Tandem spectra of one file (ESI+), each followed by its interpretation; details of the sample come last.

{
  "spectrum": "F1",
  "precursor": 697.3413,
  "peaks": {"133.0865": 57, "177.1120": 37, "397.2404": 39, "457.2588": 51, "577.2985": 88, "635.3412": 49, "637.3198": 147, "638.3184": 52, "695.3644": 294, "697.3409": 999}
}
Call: Best ion formula, uncertain: C33H54NaO14+. A better scan would help confirm this. Retention 6.0 min.

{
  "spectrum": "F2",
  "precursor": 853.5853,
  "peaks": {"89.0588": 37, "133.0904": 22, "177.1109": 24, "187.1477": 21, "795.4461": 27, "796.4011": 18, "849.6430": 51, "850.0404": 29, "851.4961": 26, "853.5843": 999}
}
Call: Best ion formula, uncertain: C42H86NaO15+. Another ion of the same compound would help confirm this. Retention 6.1 min.

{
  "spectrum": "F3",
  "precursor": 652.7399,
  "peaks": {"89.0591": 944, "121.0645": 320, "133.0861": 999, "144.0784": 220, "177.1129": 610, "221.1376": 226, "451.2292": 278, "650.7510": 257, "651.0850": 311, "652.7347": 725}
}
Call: Fragments with one fitting formula: 133.0861 C6H13O3+, 121.0645 C8H9O+. Possible markers: 133.0861 (polyethylene glycol unit). Retention 6.1 min.

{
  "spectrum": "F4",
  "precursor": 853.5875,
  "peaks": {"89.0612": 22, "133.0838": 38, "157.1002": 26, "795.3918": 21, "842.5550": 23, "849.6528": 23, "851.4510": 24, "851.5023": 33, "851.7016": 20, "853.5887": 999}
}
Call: Best ion formula, uncertain: C42H86NaO15+. Another ion of the same compound would help confirm this. Retention 6.0 min.

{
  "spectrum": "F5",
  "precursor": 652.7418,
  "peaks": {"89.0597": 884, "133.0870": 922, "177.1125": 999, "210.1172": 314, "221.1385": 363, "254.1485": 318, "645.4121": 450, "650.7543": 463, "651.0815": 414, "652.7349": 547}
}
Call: Fragments with one fitting formula: 89.0597 C4H9O2+. Possible markers: 89.0597 (polyethylene glycol unit). Retention 6.1 min.

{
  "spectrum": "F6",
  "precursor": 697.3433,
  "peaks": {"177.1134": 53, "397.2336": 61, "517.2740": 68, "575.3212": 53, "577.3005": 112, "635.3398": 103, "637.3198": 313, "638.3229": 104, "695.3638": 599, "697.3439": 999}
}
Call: Best ion formula, uncertain: C33H54NaO14+. A better scan would help confirm this. Retention 6.0 min.

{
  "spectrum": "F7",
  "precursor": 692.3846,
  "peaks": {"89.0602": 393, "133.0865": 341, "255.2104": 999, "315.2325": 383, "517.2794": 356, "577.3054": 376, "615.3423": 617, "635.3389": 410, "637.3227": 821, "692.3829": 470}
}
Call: Best ion formula, uncertain: C33H58NO14+. A better scan would help confirm this. Retention 6.0 min.

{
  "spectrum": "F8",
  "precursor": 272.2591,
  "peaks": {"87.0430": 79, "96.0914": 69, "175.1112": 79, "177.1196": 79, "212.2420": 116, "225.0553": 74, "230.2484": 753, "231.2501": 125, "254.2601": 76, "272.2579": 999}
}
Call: C16H34NO2+; most likely C16H33NO2 as [M+H]+. No structure assigned. A better scan would help confirm this. Retention 6.0 min.
Chance of each structure for C16H33NO2 [M+H]+: N-dodecyl-N-(2-hydroxyethyl)acetamide, CCCCCCCCCCCCN(CCO)C(C)=O 0.18; something else 0.82

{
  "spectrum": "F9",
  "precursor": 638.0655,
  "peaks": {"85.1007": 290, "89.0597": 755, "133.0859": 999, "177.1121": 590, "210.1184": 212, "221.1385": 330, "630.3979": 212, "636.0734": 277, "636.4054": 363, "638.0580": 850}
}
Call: Fragments with one fitting formula: 133.0859 C6H13O3+, 89.0597 C4H9O2+, 85.1007 C6H13+. Possible markers: 133.0859 (polyethylene glycol unit), 89.0597 (polyethylene glycol unit). Retention 6.1 min.

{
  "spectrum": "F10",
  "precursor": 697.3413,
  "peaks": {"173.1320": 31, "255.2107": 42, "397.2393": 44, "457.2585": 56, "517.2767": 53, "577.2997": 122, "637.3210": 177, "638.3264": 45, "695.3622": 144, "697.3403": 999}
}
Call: Best ion formula, uncertain: C33H54NaO14+. A better scan would help confirm this. Retention 6.0 min.

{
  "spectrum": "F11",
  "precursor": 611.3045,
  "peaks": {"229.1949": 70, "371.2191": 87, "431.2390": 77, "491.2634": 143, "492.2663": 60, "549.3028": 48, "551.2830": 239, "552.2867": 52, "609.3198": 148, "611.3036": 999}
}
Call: Best ion formula, uncertain: C29H48NaO12+. A better scan would help confirm this. Retention 6.0 min.

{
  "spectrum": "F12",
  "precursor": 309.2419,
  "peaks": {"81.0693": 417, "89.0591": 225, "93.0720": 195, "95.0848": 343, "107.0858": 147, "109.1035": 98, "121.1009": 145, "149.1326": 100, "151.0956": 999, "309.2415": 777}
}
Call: Composition C19H33O3+; not identified further. A better scan would help confirm this. Retention 5.8 min.

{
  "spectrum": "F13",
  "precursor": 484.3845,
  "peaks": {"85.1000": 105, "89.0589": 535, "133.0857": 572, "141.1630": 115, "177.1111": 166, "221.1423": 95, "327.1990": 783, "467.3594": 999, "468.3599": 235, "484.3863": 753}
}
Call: Best ion formula, uncertain: C24H54NO8+. A better scan would help confirm this. Retention 5.9 min.
Chance of each structure for C24H50O8 [M+NH4]+: CCCCCCCCCCOCCOCCOCCOCCOCCOCCOCCO 0.24; something else 0.76

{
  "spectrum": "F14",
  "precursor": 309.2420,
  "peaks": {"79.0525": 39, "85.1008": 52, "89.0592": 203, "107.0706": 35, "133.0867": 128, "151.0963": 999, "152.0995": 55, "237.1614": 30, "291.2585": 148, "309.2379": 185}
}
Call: Composition C19H33O3+; not identified further. A better scan would help confirm this. Much of the strong signal is not assigned to this ion. Retention 5.8 min.

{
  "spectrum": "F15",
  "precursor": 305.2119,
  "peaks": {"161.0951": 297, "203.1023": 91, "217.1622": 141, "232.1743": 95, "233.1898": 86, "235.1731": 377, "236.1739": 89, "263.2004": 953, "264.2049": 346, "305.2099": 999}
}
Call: Composition C19H29O3+; not identified further. A better scan would help confirm this. Retention 6.0 min.

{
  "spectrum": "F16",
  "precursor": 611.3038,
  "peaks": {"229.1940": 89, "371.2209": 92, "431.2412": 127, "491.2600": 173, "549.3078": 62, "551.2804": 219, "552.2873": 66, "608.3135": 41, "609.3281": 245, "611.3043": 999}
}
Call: Best ion formula, uncertain: C29H48NaO12+. A better scan would help confirm this. Retention 5.9 min.

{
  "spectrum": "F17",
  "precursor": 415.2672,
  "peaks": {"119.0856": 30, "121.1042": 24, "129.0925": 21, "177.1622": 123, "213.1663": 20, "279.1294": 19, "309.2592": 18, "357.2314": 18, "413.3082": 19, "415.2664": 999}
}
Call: Best ion formula, uncertain: C20H40NaO7+. Another ion of the same compound would help confirm this. Retention 5.9 min.

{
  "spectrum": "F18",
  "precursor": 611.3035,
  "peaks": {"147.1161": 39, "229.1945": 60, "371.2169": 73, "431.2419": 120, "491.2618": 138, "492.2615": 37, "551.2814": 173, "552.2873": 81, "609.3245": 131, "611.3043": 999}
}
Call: Best ion formula, uncertain: C29H48NaO12+. A better scan would help confirm this. Retention 5.9 min.

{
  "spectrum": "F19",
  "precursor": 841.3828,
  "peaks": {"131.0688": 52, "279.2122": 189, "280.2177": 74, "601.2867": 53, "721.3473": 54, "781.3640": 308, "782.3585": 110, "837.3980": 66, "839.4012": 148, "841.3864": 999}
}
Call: Best ion formula, uncertain: C41H54N8NaO10+. A better scan would help confirm this. Retention 6.0 min.

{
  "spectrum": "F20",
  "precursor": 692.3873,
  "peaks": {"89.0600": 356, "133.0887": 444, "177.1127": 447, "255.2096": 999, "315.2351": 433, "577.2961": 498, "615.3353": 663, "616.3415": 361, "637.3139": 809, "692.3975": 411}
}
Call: Best ion formula, uncertain: C33H58NO14+. A better scan would help confirm this. Retention 6.1 min.

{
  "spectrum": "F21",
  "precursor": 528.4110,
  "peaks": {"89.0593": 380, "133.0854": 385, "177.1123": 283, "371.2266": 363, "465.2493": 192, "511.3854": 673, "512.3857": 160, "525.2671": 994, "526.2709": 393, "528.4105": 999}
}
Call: C26H58NO9+; most likely C26H54O9 as [M+NH4]+. No structure assigned. Class: Organooxygen compounds. Retention 5.8 min.
Chance of each structure for C26H54O9 [M+NH4]+: CCCCCCCCCCOCCOCCOCCOCCOCCOCCOCCOCCO 0.45; CC(C)CCCCCCCOCCOCCOCCOCCOCCOCCOCCOCCO 0.05; CCCCCC(CCC)COCCOCCOCCOCCOCCOCCOCCOCCO 0.04; something else 0.46

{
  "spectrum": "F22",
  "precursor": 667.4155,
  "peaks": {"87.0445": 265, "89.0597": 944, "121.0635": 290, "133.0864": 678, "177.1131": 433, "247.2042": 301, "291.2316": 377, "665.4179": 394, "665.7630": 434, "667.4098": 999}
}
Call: Fragments with one fitting formula: 133.0864 C6H13O3+, 89.0597 C4H9O2+, 87.0445 C4H7O2+. Possible markers: 133.0864 (polyethylene glycol unit), 89.0597 (polyethylene glycol unit). Retention 6.1 min.

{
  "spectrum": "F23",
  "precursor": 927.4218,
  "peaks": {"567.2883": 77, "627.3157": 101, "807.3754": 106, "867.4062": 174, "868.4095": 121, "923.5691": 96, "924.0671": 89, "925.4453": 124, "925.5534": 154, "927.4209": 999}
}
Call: No annotation. Retention 6.1 min.

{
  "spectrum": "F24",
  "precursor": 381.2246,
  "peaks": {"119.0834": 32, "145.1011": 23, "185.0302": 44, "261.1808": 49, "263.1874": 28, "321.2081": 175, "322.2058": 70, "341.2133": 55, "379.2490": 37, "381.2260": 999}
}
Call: Best ion formula, uncertain: C19H34NaO6+. A better scan would help confirm this. Retention 6.0 min.

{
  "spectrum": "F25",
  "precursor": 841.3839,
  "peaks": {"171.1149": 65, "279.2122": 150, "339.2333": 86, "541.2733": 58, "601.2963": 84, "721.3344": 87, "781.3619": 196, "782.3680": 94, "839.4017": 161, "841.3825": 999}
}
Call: Best ion formula, uncertain: C41H54N8NaO10+. A better scan would help confirm this. Retention 6.0 min.

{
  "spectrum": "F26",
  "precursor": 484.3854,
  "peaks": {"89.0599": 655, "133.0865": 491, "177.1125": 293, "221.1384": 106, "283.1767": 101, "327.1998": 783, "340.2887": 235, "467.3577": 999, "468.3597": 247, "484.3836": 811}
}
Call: C24H54NO8+; most likely C24H50O8 as [M+NH4]+. No structure assigned. A better scan would help confirm this. Retention 5.8 min.
Chance of each structure for C24H50O8 [M+NH4]+: CCCCCCCCCCOCCOCCOCCOCCOCCOCCOCCO 0.24; CCCCCCCCCCC(O)COCCOCCOCCOCCOCCOCCO 0.04; CCCCCC(CCCC)OCCOCCOCCOCCOCCOCCOCCO 0.03; something else 0.69

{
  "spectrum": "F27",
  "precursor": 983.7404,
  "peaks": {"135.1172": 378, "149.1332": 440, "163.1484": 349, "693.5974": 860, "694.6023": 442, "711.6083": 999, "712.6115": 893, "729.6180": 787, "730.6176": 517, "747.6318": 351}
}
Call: Fragments with one fitting formula: 163.1484 C12H19+, 135.1172 C10H15+. Retention 5.8 min.

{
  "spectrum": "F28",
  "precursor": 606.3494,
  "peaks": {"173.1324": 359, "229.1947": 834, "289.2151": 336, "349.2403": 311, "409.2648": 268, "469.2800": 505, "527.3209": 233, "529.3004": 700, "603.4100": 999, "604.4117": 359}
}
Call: Best ion formula, uncertain: C29H52NO12+. A better scan would help confirm this. Retention 5.9 min.

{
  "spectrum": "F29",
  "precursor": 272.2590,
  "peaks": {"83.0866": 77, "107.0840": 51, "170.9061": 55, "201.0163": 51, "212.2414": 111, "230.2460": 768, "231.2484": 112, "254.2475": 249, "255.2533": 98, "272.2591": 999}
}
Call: Composition C16H34NO2+; not identified further. A better scan would help confirm this. Retention 6.0 min.

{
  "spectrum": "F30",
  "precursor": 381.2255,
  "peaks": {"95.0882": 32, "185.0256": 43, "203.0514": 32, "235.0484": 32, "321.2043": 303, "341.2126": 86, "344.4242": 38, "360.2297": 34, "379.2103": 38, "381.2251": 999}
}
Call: Best ion formula, uncertain: C19H34NaO6+. A better scan would help confirm this. Retention 6.0 min.

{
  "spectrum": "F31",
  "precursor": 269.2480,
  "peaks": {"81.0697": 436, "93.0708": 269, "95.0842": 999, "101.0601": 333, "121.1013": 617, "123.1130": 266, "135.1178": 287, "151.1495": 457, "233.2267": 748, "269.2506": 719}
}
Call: Composition C17H33O2+; not identified further. A better scan would help confirm this. Retention 5.8 min.

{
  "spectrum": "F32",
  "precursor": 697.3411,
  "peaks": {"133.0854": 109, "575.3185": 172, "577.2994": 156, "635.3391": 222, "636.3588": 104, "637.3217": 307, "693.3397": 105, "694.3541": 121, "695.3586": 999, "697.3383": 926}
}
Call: Best ion formula, uncertain: C33H54NaO14+. Retention 5.9 min.

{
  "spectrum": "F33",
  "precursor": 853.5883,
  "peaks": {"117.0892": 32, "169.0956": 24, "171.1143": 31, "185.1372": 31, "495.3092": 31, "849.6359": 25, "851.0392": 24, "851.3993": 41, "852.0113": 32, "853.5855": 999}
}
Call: Best ion formula, uncertain: C42H86NaO15+. Another ion of the same compound would help confirm this. Retention 6.0 min.

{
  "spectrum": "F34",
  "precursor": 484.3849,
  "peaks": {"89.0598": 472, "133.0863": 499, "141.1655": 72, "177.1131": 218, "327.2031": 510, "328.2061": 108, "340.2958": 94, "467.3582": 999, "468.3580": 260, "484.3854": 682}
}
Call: [M+NH4]+ of C24H50O8; a weak lead is CCCCCCCCCCOCCOCCOCCOCCOCCOCCOCCO or something close to it. Class: Organooxygen compounds. Retention 5.8 min.
Chance of each structure for C24H50O8 [M+NH4]+: CCCCCCCCCCOCCOCCOCCOCCOCCOCCOCCO 0.57; CC(C)CCCCCCCOCCOCCOCCOCCOCCOCCOCCO 0.06; something else 0.37

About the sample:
Source: Homo sapiens
MS platform: maXis
Study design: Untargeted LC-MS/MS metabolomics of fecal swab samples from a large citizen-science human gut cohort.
Material: feces
Extract: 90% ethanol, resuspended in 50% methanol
Clinical group: healthy
Project: AmericanGut3K dataset
Repository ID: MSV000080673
